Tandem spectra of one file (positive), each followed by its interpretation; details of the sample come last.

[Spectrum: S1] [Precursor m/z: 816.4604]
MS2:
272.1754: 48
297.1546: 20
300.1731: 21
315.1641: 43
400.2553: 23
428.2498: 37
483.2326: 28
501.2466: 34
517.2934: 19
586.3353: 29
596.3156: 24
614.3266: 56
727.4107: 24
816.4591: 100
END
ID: Tentative composition C39H62N9O10+. Confidence 0.52. Eluted at 4.3 min.
Peak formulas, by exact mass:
- m/z 816.4591 C39H62N9O10+ precursor
- m/z 727.4107 C36H55N8O8+
- m/z 614.3266 C30H44N7O7+
- m/z 586.3353 C33H48NO8+
- m/z 501.2466 C28H37O8+
- m/z 400.2553 C19H30N9O+
- m/z 297.1546 C13H21N4O4+
- m/z 272.1754 C16H22N3O+

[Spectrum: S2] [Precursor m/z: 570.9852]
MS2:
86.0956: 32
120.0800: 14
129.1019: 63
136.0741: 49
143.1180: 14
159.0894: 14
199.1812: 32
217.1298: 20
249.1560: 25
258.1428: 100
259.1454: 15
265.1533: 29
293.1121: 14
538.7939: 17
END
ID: Low-mass fragments fit 129.1019 C6H13N2O+, 120.0800 C8H10N+, 86.0956 C5H12N+. No formula scored well. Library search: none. Eluted at 4.3 min.

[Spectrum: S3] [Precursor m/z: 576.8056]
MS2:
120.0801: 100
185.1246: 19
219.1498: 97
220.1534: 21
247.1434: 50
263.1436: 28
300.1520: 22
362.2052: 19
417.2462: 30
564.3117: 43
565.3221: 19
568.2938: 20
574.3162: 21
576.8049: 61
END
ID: Low-mass fragments fit 120.0801 C8H10N+. No formula scored well. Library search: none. Eluted at 4.3 min.

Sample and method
Organism: Homo sapiens
MS platform: maXis
Extract: ethyl acetate and methanol
Material: sputum
Method: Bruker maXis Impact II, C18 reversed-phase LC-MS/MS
Clinical group: cystic fibrosis
Project: Longitudinal CF Sputum Samples
Tags: Cystic Fibrosis
Accession: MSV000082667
